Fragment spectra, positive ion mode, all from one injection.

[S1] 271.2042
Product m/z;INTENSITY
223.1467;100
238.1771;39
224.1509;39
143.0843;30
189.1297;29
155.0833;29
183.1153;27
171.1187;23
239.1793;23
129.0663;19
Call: Best ion formula, uncertain: C19H27O+. This scan alone may not settle the call. Much of the strong signal is not assigned to this ion. Retention time: 5.1 min.

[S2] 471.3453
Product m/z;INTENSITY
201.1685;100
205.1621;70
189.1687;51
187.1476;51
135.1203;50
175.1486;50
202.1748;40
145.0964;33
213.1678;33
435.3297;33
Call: The ion is C30H47O4+. Much of the strong signal is not assigned to this ion. Retention time: 5.4 min.

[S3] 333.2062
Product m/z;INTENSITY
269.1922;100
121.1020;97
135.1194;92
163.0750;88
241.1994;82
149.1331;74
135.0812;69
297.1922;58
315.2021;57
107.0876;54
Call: C20H29O4+; most likely C20H28O4 as [M+H]+. No structure assigned. Retention time: 5.1 min.

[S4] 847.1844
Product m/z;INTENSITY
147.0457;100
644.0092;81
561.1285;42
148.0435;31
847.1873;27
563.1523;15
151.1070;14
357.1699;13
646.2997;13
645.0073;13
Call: The ion is C43H36NaO17+. This scan alone may not settle the call. Retention time: 5.3 min.

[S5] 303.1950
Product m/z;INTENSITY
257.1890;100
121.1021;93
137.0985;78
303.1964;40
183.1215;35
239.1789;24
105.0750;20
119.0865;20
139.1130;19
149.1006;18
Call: The ion is C19H27O3+. This scan alone may not settle the call. Retention time: 5.4 min.
Peak assignments: 119.0865: C9H11+ | 121.1021: C9H13+ | 239.1789: C18H23+ | 257.1890: C18H25O+ | 303.1964: C19H27O3+ precursor

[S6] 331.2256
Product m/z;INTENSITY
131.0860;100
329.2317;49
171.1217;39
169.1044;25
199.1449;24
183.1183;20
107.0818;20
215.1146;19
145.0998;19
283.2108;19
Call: Best ion formula, uncertain: C21H31O3+. Much of the strong signal is not assigned to this ion. Retention time: 5.1 min.

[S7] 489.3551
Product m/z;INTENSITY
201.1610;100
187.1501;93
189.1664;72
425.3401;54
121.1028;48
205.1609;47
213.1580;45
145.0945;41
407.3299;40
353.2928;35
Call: The ion is C30H49O5+. Much of the strong signal is not assigned to this ion. Retention time: 5.4 min.

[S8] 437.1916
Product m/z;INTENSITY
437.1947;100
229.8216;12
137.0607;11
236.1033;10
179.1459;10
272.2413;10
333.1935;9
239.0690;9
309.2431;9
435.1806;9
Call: Best ion formula, uncertain: C24H30NaO6+. Another ion of the same compound would help confirm this. Retention time: 5.4 min.

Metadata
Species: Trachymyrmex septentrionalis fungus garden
Instrument: maXis
Sample: material: fungus garden; latitude and longitude as deposited: 34.68 N, 78.60 W; method: reverse phase C18, ESI positive, maXis Q-TOF; extract: dichloromethane-methanol 2:1
Study: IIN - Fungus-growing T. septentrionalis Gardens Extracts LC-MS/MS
